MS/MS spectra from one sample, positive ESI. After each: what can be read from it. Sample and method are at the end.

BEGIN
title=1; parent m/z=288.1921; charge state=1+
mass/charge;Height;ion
271.0816;9;
253.0709;8;
231.0518;5;
230.0482;51;
215.0245;4;
183.0654;4;
171.1128;30;C8H15N2O2+
165.0547;8;
144.1213;7;
144.1022;6;C7H14NO2+
143.1181;100;C7H15N2O+
131.0817;5;C5H11N2O2+
130.0865;7;C6H12NO2+
128.0708;5;C6H10NO2+
118.0863;6;C5H12NO2+
116.0707;5;C5H10NO2+
105.0700;6;C8H9+
86.0965;9;C5H12N+
84.0809;12;C5H10N+
81.0336;12;C5H5O+
72.0811;63;C4H10N+
70.0655;6;C4H8N+
END
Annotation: [M+H]+ of C13H25N3O4; a weak lead is Ala-Val-Val, CC(N)C(=O)NC(C(=O)NC(C(=O)O)C(C)C)C(C)C or something close to it. Observed at 0.9 min.
Candidates for C13H25N3O4 [M+H]+, with the chance of each: Ala-Val-Val, CC(N)C(=O)NC(C(=O)NC(C(=O)O)C(C)C)C(C)C, p=59%; not listed, p=41%

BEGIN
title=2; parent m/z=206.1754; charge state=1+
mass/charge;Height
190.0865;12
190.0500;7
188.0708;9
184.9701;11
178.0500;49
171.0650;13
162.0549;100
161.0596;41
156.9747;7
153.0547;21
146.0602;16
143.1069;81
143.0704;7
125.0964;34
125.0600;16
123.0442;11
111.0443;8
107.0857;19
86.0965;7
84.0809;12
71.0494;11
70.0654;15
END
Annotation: C10H24NO3+; most likely C10H20O3 as [M+NH4]+. No structure assigned. Observed at 0.9 min.

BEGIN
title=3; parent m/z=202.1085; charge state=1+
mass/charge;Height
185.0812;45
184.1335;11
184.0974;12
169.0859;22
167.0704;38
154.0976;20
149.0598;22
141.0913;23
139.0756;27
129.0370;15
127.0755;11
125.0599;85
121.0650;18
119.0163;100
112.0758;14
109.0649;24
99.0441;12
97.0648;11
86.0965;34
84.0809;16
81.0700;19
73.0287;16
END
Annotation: Mass differences fit NH3 to 185.0812, H2O to 184.0974, H2O + NH3 to 167.0704, C2H5NO2 to 127.0755. Small ions: 141.0913 C8H13O2+, 139.0756 C8H11O2+, 127.0755 C7H11O2+, 125.0599 C7H9O2+, 112.0758 C6H10NO+, 109.0649 C7H9O+, 99.0441 C5H7O2+, 97.0648 C6H9O+, 86.0965 C5H12N+, 84.0809 C5H10N+, 81.0700 C6H9+, 73.0287 C3H5O2+. Often a marker: 86.0965 (leucine or isoleucine immonium), 84.0809 (lysine or pipecolate immonium); isomers are possible. No confident formula. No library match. Observed at 1.0 min.

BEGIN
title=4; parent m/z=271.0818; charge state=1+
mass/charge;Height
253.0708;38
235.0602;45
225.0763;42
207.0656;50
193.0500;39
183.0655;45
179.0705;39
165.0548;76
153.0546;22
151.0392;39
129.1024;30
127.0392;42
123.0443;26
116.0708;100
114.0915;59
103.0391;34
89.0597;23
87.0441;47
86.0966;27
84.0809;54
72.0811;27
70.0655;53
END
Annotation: Mass differences fit H2O to 253.0708, 2 H2O to 235.0602, CH2O2 to 225.0763, CH2O2 + H2O to 207.0656. Small ions: 153.0546 C8H9O3+, 127.0392 C6H7O3+, 123.0443 C7H7O2+, 116.0708 C5H10NO2+, 103.0391 C4H7O3+, 89.0597 C4H9O2+, 87.0441 C4H7O2+, 84.0809 C5H10N+, 70.0655 C4H8N+. Often a marker: 89.0597 (polyethylene glycol unit), 84.0809 (lysine or pipecolate immonium), 70.0655 (proline immonium); isomers are possible. No confident formula. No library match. Observed at 0.9 min.

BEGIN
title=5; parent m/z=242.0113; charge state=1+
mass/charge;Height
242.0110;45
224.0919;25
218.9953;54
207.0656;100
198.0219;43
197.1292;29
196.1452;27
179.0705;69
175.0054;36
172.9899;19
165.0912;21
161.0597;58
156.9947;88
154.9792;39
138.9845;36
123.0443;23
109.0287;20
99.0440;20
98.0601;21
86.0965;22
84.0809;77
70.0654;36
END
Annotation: Likely iron adduct ion: FeC8H12NO4+. This scan alone may not settle the call. Observed at 0.9 min.

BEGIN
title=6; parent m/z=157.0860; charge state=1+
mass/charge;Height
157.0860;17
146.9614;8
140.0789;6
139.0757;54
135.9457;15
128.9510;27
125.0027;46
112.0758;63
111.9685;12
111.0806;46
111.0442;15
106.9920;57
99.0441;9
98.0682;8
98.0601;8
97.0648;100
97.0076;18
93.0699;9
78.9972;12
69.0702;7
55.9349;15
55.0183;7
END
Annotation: C8H13O3+; most likely C8H12O3 as [M+H]+. No structure assigned. Much of the strong signal is not assigned to this ion. Observed at 0.9 min.

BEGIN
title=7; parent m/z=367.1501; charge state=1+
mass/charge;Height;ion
349.1394;42;C17H21N2O6+ (H2O lost)
332.1129;42;C17H18NO6+ (H2O + NH3 lost)
276.1233;21;C15H18NO4+ (C2H5NO3 lost)
258.1127;18;C15H16NO3+
252.0724;15;
230.1003;17;
229.0973;75;C13H13N2O2+
207.1130;15;C11H15N2O2+
202.0867;14;C12H12NO2+
188.0710;100;C11H10NO2+
156.0813;26;C11H10N+
146.0603;36;C9H8NO+
144.0810;37;C10H10N+
132.0812;19;C9H10N+
130.0655;16;C9H8N+
120.0811;27;C8H10N+
116.0708;24;C5H10NO2+
110.0716;17;
86.0965;17;C5H12N+
85.0286;14;C4H5O2+
84.0809;29;C5H10N+
70.0655;15;C4H8N+
END
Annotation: [M+H]+ of C17H22N2O7; probably 1-beta-D-Glucopyranosyl-L-tryptophan, NC(Cc1cn(C2OC(CO)C(O)C(O)C2O)c2ccccc12)C(=O)O or a near isomer. Observed at 0.9 min.
Candidates for C17H22N2O7 [M+H]+, with the chance of each: Tryptophan 2-C-mannoside, NC(Cc1c(C2OC(CO)C(O)C(O)C2O)[nH]c2ccccc12)C(=O)O, p=30%; 1-beta-D-Glucopyranosyl-L-tryptophan, NC(Cc1cn(C2OC(CO)C(O)C(O)C2O)c2ccccc12)C(=O)O, p=22%; O=C(O)C1Cc2c([nH]c3ccccc23)C(C(O)C(O)C(O)C(O)CO)N1, p=3%; not listed, p=45%

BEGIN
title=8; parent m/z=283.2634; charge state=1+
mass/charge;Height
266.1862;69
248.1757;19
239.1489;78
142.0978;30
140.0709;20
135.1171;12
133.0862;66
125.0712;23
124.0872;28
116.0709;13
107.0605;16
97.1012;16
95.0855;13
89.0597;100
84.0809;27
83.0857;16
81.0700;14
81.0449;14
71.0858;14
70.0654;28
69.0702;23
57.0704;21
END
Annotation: Small ions: 97.1012 C7H13+, 95.0855 C7H11+, 89.0597 C4H9O2+, 83.0857 C6H11+, 81.0700 C6H9+, 81.0449 C4H5N2+, 71.0858 C5H11+, 70.0654 C4H8N+, 69.0702 C5H9+, 57.0704 C4H9+. Often a marker: 89.0597 (polyethylene glycol unit), 70.0654 (proline immonium); isomers are possible. No confident formula. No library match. Observed at 0.9 min.

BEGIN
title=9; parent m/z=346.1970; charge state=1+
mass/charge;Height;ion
313.0706;7;
258.1123;17;
217.0819;19;C8H13N2O5+
211.1079;14;C10H15N2O3+
201.1238;28;C9H17N2O3+
189.0872;23;C7H13N2O4+
183.1132;33;C9H15N2O2+
171.0766;13;C7H11N2O3+
167.0816;100;C8H11N2O2+
154.0500;7;C7H8NO3+
144.0658;10;C6H10NO3+
132.1022;9;C6H14NO2+
130.0865;7;C6H12NO2+
126.0551;9;C6H8NO2+
118.0864;42;C5H12NO2+
116.0707;8;C5H10NO2+
102.0550;10;C4H8NO2+
86.0965;21;C5H12N+
84.0808;16;C5H10N+
84.0445;9;C4H6NO+
72.0810;52;C4H10N+
70.0654;9;C4H8N+
END
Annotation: [M+H]+ of C15H27N3O6; a weak lead is Glu-Val-Val, CC(C)C(NC(=O)C(NC(=O)C(N)CCC(=O)O)C(C)C)C(=O)O or something close to it. Observed at 0.9 min.
Candidates for C15H27N3O6 [M+H]+, with the chance of each: Glu-Val-Val, CC(C)C(NC(=O)C(NC(=O)C(N)CCC(=O)O)C(C)C)C(=O)O, p=41%; not listed, p=59%

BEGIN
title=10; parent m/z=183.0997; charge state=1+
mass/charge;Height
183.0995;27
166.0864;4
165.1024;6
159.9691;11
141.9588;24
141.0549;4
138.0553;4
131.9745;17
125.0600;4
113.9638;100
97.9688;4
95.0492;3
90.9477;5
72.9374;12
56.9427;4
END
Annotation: Reads as inorganic or metal-containing ion. Observed at 0.9 min.

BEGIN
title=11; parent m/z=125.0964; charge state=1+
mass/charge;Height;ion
125.0964;69;precursor
109.0649;11;C7H9O+ (CH4 lost)
109.0286;11;
108.0890;10;
108.0445;41;
107.0856;99;C8H11+ (H2O lost)
105.0701;9;
102.9703;9;
97.1012;7;C7H13+ (CO lost)
97.0649;10;C6H9O+ (C2H4 lost)
91.0542;12;C7H7+ (CH6O lost)
84.9598;100;
83.0857;16;C6H11+ (C2H2O lost)
83.0493;58;C5H7O+ (C3H6 lost)
81.0700;26;C6H9+ (C2H4O lost)
81.0337;9;C5H5O+ (C3H8 lost)
80.0496;10;
79.0544;26;C6H7+ (C2H6O lost)
69.0702;7;C5H9+ (C3H4O lost)
69.0338;28;C4H5O+ (C4H8 lost)
55.0547;58;C4H7+ (C4H6O lost)
55.0183;13;C3H3O+ (C5H10 lost)
END
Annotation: C8H13O+; most likely C8H12O as [M+H]+. No structure assigned. Observed at 0.9 min.

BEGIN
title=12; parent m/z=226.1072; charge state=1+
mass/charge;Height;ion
226.1072;90;precursor
209.1287;21;
209.0924;23;
209.0808;18;C11H13O4+ (NH3 lost)
208.1168;27;
208.0971;29;C11H14NO3+ (H2O lost)
207.1131;100;
182.1292;45;
182.0814;24;C9H12NO3+ (C2H4O lost)
181.0860;18;C10H13O3+ (CH3NO lost)
180.0659;32;C9H10NO3+ (C2H6O lost)
167.0705;26;C9H11O3+ (C2H5NO lost)
164.0707;25;C9H10NO2+ (C2H6O2 lost)
161.1074;39;
153.0549;30;C8H9O3+ (C3H7NO lost)
152.0708;20;C8H10NO2+ (C3H6O2 lost)
136.0759;37;
116.0708;19;
112.0870;20;
84.0808;31;
81.0700;18;C6H9+
70.0655;63;
END
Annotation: Best ion formula, uncertain: C11H16NO4+. Observed at 1.0 min.

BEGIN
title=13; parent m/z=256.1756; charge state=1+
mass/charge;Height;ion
240.1512;7;
239.1489;61;C10H23O6+ (NH3 lost)
195.1232;4;
177.1123;7;C8H17O4+ from *CCOCCOCCOCCO
167.0856;7;
160.0756;4;
156.0291;3;
151.0965;6;C6H15O4+ from *OCCOCCOCCO
150.0915;4;
134.0895;4;
133.0862;61;C6H13O3+ from *CCOCCOCCO
113.0711;5;
90.0631;4;
89.0597;100;C4H9O2+ from *CCOCCO
84.0809;5;
70.0654;4;
END
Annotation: Likely pentaethylene glycol, OCCOCCOCCOCCOCCO (C10H22O6, [M+NH4]+). Observed at 0.9 min.
Candidates for C10H22O6 [M+NH4]+, with the chance of each: pentaethylene glycol, OCCOCCOCCOCCOCCO, p=89%; not listed, p=11%

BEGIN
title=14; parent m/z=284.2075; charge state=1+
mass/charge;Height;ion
266.1867;24;
248.1757;6;
240.1523;10;
239.1489;100;C10H23O6+ (C2H7N lost)
222.0761;6;
195.1233;6;C8H19O5+ (C4H11NO lost)
177.1124;10;
143.1178;7;
142.0978;11;
133.0863;56;C6H13O3+
125.0712;8;
124.0872;8;
116.0708;22;
97.1012;6;C7H13+
89.0598;73;C4H9O2+
86.0965;6;
84.0809;13;
83.0856;6;C6H11+
73.0287;6;C3H5O2+
70.0654;11;
69.0702;8;C5H9+
57.0704;8;C4H9+
END
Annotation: Best ion formula, uncertain: C12H30NO6+. Observed at 0.9 min.

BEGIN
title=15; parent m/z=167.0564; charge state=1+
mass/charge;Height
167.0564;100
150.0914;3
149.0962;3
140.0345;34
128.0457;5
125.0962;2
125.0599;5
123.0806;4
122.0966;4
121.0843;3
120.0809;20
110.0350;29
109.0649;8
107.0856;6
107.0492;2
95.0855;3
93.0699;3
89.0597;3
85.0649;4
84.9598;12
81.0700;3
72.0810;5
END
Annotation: Best ion formula, uncertain: C6H7N4O2+. Observed at 1.0 min.

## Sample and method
Sample origin: Homo sapiens
Instrument: Q Exactive
Study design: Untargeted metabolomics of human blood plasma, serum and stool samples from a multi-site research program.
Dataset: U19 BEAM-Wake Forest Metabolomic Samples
